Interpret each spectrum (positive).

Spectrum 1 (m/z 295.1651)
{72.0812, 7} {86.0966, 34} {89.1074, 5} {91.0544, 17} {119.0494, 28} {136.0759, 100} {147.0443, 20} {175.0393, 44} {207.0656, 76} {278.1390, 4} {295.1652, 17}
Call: Main product ions: 207.0656 C11H11O4+, 147.0443 C9H7O2+, 136.0759 C8H10NO+, 119.0494 C8H7O+, 91.0544 C7H7+, 86.0966 C5H12N+. Tentatively Sinapoylputrescine, COc1cc(C=CC(=O)NCCCCN)cc(OC)c1O (C15H22N2O4, [M+H]+). Retention 455 s.
Candidates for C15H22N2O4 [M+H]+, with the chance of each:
Sinapoylputrescine, COc1cc(C=CC(=O)NCCCCN)cc(OC)c1O, p=0.64
not listed, p=0.36

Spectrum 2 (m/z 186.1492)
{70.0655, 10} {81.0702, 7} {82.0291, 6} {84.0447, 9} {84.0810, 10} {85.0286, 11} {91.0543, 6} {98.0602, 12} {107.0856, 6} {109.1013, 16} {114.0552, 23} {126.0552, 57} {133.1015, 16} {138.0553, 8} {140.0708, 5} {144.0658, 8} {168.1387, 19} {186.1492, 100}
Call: Losses from the precursor: H2O to 168.1387. Peaks explained: 168.1387 C10H18NO+, 114.0552 C5H8NO2+. C10H20NO2+; most likely C10H19NO2 as [M+H]+. No structure assigned. Retention 444 s.
Candidates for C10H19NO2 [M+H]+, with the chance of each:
Atagabalin, CC1CC(CN)(CC(=O)O)CC1C, p=0.34
10-aminodec-4-enoic acid, NCCCCCC=CCCC(=O)O, p=0.07
not listed, p=0.59

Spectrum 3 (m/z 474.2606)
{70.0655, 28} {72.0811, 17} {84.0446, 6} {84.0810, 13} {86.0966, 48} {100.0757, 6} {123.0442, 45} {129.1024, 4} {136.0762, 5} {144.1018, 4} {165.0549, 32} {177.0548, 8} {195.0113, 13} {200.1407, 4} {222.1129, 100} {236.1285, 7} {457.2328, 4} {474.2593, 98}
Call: Fragment formulas: 222.1129 C12H16NO3+, 165.0549 C9H9O3+, 123.0442 C7H7O2+, 86.0966 C5H12N+. Likely Di-dihydrocaffeoyl spermidine, O=C(CCc1ccc(O)c(O)c1)NCCCCNCCCNC(=O)CCc1ccc(O)c(O)c1 or a close isomer (C25H35N3O6, [M+H]+). Likely class: Phenols. Retention 467 s.
Candidates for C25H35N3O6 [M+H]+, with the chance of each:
Di-dihydrocaffeoyl spermidine, O=C(CCc1ccc(O)c(O)c1)NCCCCNCCCNC(=O)CCc1ccc(O)c(O)c1, p=0.48
NCCCN(CCCCNC(=O)CCc1ccc(O)c(O)c1)C(=O)CCc1ccc(O)c(O)c1, p=0.08
NCCCCN(CCCNC(=O)CCc1ccc(O)c(O)c1)C(=O)CCc1ccc(O)c(O)c1, p=0.07
NCCCNCCCCN(C(=O)CCc1ccc(O)c(O)c1)C(=O)CCc1ccc(O)c(O)c1, p=0.06
not listed, p=0.31

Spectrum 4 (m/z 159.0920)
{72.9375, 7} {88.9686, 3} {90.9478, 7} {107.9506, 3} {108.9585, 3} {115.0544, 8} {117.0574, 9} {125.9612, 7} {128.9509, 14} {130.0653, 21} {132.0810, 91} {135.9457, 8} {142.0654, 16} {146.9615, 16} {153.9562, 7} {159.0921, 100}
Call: Losses from the precursor: NH3 to 142.0654, HCN to 132.0810. The ion is C10H11N2+. This scan alone may not settle the call. Retention 448 s.

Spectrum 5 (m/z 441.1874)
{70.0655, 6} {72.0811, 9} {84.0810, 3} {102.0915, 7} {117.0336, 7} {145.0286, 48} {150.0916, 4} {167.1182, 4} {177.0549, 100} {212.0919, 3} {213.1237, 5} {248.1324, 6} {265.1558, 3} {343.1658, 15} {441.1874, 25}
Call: Tentative formulas, best first: C20H29N2O9+, score 0.61. The first would be C20H28N2O9 as [M+H]+. Under C20H29N2O9+: fragment formulas: 343.1658 C19H23N2O4+, 177.0549 C10H9O3+, 145.0286 C9H5O2+, 117.0336 C8H5O+, 102.0915 C5H12NO+, 72.0811 C4H10N+. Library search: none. Retention 469 s.

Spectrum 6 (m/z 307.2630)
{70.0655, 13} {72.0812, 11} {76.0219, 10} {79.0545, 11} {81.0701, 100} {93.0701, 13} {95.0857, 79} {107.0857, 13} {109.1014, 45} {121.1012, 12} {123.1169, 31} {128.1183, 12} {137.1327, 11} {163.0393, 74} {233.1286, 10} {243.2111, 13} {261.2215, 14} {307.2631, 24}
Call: Losses from the precursor: C2H6O to 261.2215. Fragments with one fitting formula: 109.1014 C8H13+, 95.0857 C7H11+, 81.0701 C6H9+. No formula scored well. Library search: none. Retention 458 s.

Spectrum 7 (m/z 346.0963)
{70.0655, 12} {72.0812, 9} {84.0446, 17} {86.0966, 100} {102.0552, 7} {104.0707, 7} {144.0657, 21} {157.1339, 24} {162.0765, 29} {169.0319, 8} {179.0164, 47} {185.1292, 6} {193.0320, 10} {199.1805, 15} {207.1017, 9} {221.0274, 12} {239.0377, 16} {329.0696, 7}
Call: Fragments with one fitting formula: 162.0765 C6H12NO4+, 144.0657 C6H10NO3+, 86.0966 C5H12N+. Commonly read as 86.0966 (leucine or isoleucine immonium), though other structures fit. Tentative formulas, best first: C14H20NO7S+, score 0.34. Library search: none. Retention 459 s.

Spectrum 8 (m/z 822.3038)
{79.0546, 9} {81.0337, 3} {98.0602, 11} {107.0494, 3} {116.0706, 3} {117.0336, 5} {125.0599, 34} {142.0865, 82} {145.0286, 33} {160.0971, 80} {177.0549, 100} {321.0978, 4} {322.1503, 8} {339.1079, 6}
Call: Fragments with one fitting formula: 160.0971 C7H14NO3+, 142.0865 C7H12NO2+, 125.0599 C7H9O2+. No formula scored well. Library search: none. Retention 461 s.

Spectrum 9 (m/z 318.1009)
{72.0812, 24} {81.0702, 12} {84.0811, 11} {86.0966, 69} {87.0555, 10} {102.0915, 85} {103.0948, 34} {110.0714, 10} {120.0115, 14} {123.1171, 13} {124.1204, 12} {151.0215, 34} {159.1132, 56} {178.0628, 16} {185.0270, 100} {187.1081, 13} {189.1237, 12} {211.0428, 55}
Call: Fragments with one fitting formula: 102.0915 C5H12NO+, 86.0966 C5H12N+, 72.0812 C4H10N+. Commonly read as 86.0966 (leucine or isoleucine immonium), though other structures fit. No formula scored well. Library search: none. Retention 462 s.

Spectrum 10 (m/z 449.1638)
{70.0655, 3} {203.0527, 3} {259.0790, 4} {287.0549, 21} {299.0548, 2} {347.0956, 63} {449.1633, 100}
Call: C17H30NaO12+; most likely C17H30O12 as [M+Na]+. No structure assigned. This scan alone may not settle the call. Retention 472 s.
Candidates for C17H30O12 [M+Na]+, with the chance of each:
CCC(C)C(=O)OC1OC(COC2OC(CO)C(O)C(O)C2O)C(O)C(O)C1O, p=0.14
CC(C)CC(=O)OC1OC(COC2OC(CO)C(O)C(O)C2O)C(O)C(O)C1O, p=0.11
not listed, p=0.75

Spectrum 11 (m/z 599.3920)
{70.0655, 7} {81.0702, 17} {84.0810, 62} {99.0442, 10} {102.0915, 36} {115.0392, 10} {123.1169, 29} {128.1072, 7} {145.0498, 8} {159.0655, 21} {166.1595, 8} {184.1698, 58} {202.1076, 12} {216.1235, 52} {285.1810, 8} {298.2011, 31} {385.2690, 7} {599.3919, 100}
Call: Peaks explained: 216.1235 C10H18NO4+, 184.1698 C11H22NO+, 102.0915 C5H12NO+, 84.0810 C5H10N+. Tentative composition C31H55N2O9+. Retention 464 s.

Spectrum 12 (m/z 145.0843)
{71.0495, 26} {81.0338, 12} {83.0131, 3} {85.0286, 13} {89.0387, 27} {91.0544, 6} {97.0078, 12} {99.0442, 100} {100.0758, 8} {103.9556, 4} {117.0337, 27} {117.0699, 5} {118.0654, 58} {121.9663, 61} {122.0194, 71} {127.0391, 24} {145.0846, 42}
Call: Tentative composition C10H10N+. The selected precursor is its M+1 isotope peak. Retention 453 s.

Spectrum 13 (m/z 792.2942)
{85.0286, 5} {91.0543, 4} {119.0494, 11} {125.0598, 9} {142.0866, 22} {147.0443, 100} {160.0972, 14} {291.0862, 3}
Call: Main product ions: 147.0443 C9H7O2+, 142.0866 C7H12NO2+. Tentative composition C34H50NO20+. Retention 449 s.

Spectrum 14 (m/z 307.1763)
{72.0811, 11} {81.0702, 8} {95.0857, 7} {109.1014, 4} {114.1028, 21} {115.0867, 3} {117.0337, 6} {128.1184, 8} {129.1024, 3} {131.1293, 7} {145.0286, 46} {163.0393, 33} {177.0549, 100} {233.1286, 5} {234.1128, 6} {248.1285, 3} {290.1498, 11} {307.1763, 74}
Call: Losses from the precursor: NH3 to 290.1498. [M+H]+ of C15H22N4O3; a weak lead is Feruloyl agmatine, COc1cc(C=CC(=O)NCCCCNC(=N)N)ccc1O or something close to it. Retention 461 s.
Candidates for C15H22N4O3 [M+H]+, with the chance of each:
Feruloyl agmatine, COc1cc(C=CC(=O)NCCCCNC(=N)N)ccc1O, p=0.27
not listed, p=0.73

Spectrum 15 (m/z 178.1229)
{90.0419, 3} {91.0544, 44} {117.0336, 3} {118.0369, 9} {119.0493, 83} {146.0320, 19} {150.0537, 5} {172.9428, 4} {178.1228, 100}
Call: Losses from the precursor: C3H9N to 119.0493. The ion is C11H16NO+. This scan alone may not settle the call. Retention 453 s.
Candidates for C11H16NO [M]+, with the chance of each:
[(E)-2-(4-hydroxyphenyl)ethenyl]-trimethylazanium, C[N+](C)(C)C=Cc1ccc(O)cc1, p=0.11
trimethyl(phenacyl)azanium, C[N+](C)(C)CC(=O)c1ccccc1, p=0.09
trimethyl-(4-methylbenzoyl)azanium, Cc1ccc(C(=O)[N+](C)(C)C)cc1, p=0.05
(2-formylphenyl)methyl-trimethylazanium, C[N+](C)(C)Cc1ccccc1C=O, p=0.05
not listed, p=0.70

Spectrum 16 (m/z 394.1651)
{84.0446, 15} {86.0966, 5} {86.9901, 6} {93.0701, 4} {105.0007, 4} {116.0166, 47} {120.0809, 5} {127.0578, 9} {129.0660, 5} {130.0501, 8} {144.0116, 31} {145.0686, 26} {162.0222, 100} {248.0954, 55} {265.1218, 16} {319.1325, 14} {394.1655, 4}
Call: Losses from the precursor: C2H5NO2 to 319.1325, C5H7NO3 to 265.1218. Main product ions: 265.1218 C10H21N2O4S+, 248.0954 C10H18NO4S+, 162.0222 C5H8NO3S+, 145.0686 C7H13OS+, 144.0116 C5H6NO2S+, 116.0166 C4H6NOS+. [M+H]+ of C15H27N3O7S; a weak lead is NC(CCC(=O)NC(CSCCCCCO)C(=O)NCC(=O)O)C(=O)O or something close to it. Likely class: Carboxylic acids and derivatives. Retention 472 s.
Candidates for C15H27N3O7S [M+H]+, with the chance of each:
NC(CCC(=O)NC(CSCCCCCO)C(=O)NCC(=O)O)C(=O)O, p=0.16
CC(C)(CCO)SCC(NC(=O)CCC(N)C(=O)O)C(=O)NCC(=O)O, p=0.08
CCCC(O)CSCC(NC(=O)CCC(N)C(=O)O)C(=O)NCC(=O)O, p=0.04
not listed, p=0.72

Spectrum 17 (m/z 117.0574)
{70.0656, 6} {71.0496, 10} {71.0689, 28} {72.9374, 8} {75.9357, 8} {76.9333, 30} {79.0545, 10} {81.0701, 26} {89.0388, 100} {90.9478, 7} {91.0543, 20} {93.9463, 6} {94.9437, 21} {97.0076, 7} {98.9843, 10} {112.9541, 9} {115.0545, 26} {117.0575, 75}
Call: Fragments with one fitting formula: 89.0388 C7H5+. No formula scored well. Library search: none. Retention 453 s.

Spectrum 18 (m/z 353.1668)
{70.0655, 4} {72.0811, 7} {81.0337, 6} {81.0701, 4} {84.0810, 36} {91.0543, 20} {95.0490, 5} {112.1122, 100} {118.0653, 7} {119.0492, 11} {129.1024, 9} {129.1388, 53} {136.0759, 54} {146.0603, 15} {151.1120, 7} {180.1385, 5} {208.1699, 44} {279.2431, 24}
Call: Fragments with one fitting formula: 136.0759 C8H10NO+, 129.1388 C7H17N2+, 112.1122 C7H14N+. Commonly read as 136.0759 (tyrosine immonium), though other structures fit. Tentative formulas, best first: C12H25N4O8+, score 0.12. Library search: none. Retention 470 s.

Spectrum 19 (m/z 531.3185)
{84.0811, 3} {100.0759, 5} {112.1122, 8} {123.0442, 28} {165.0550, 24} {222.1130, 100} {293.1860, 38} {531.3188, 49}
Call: Fragments: 293.1860 C16H25N2O3+, 222.1130 C12H16NO3+, 123.0442 C7H7O2+. Tentatively Kukoamine A, O=C(CCc1ccc(O)c(O)c1)NCCCNCCCCNCCCNC(=O)CCc1ccc(O)c(O)c1 (C28H42N4O6, [M+H]+). Likely class: Phenols. Retention 447 s.
Candidates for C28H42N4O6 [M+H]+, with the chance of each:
Kukoamine A, O=C(CCc1ccc(O)c(O)c1)NCCCNCCCCNCCCNC(=O)CCc1ccc(O)c(O)c1, p=0.70
Kukoamine B, NCCCN(CCCCNCCCNC(=O)CCc1ccc(O)c(O)c1)C(=O)CCc1ccc(O)c(O)c1, p=0.14
not listed, p=0.16

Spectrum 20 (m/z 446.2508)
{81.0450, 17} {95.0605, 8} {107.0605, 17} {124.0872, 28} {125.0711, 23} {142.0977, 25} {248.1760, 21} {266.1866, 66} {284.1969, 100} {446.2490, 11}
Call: Losses from the precursor: C6H10O5 to 284.1969, C6H12O6 to 266.1866. Fragment formulas: 284.1969 C14H26N3O3+, 266.1866 C14H24N3O2+, 142.0977 C6H12N3O+, 124.0872 C6H10N3+. C20H36N3O8+; most likely C20H35N3O8 as [M+H]+. No structure assigned. Retention 441 s.

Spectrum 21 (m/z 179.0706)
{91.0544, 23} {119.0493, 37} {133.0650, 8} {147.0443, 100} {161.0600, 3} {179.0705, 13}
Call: Losses from the precursor: CH4O to 147.0443, C2H4O2 to 119.0493. Main product ions: 147.0443 C9H7O2+, 119.0493 C8H7O+. Likely Methyl 4-hydroxycinnamate, COC(=O)C=Cc1ccc(O)cc1 or a close isomer (C10H10O3, [M+H]+). Likely class: Cinnamic acids and derivatives. Retention 473 s.
Candidates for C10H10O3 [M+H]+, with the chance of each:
Methyl 4-hydroxycinnamate, COC(=O)C=Cc1ccc(O)cc1, p=0.32
methyl (2E)-3-(3-hydroxyphenyl)acrylate, COC(=O)C=Cc1cccc(O)c1, p=0.04
not listed, p=0.64

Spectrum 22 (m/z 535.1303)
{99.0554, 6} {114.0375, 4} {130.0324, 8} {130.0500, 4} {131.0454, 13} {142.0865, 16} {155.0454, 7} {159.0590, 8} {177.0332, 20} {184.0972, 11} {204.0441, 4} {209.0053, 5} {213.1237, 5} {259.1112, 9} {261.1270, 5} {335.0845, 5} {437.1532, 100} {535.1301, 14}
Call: Losses from the precursor: H3PO4 to 437.1532. Assigned ions: 437.1532 C16H29N4O6S2+, 142.0865 C7H12NO2+. C16H32N4O10PS2+; most likely C16H31N4O10PS2 as [M+H]+. No structure assigned. Likely class: Carboxylic acids and derivatives. Retention 464 s.

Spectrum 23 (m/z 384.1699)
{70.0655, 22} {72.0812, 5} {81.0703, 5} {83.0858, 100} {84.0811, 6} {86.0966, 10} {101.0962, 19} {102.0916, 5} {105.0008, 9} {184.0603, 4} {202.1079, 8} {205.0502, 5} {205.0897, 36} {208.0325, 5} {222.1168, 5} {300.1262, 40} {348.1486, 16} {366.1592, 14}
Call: Losses from the precursor: H2O to 366.1592, 2 H2O to 348.1486. Fragments with one fitting formula: 101.0962 C6H13O+, 83.0858 C6H11+, 70.0655 C4H8N+. Commonly read as 70.0655 (proline immonium), though other structures fit. No formula scored well. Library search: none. Retention 470 s.

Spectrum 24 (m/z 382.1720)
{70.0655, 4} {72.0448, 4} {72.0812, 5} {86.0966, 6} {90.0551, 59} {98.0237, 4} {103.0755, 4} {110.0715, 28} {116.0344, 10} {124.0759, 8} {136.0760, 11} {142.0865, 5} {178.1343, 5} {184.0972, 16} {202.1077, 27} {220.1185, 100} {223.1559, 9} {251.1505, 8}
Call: Losses from the precursor: C6H10O5 to 220.1185, C6H12O6 to 202.1077. Fragment formulas: 220.1185 C9H18NO5+, 90.0551 C3H8NO2+. [M+H]+ of C15H27NO10; a weak lead is CC(C)(COC1OC(CO)C(O)C(O)C1O)C(O)C(=O)NCCC(=O)O or something close to it. Likely class: Fatty Acyls. Retention 452 s.
Candidates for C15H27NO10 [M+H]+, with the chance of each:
CC(C)(COC1OC(CO)C(O)C(O)C1O)C(O)C(=O)NCCC(=O)O, p=0.22
not listed, p=0.78

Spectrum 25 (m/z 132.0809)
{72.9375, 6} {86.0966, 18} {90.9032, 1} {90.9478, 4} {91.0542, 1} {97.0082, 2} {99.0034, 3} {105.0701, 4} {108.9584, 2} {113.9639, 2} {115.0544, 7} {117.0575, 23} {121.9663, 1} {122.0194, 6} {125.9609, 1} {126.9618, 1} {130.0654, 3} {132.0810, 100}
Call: Losses from the precursor: NH3 to 115.0544, HCN to 105.0701. Assigned ions: 115.0544 C9H7+, 105.0701 C8H9+. The ion is C9H10N+. Retention 450 s.

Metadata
Source given for the study: Solanum lycopersicum
MS platform: Q Exactive
Method: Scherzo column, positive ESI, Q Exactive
Extract: methanol-water (1:1)
Project: Tomato Endophyte Positive Mode
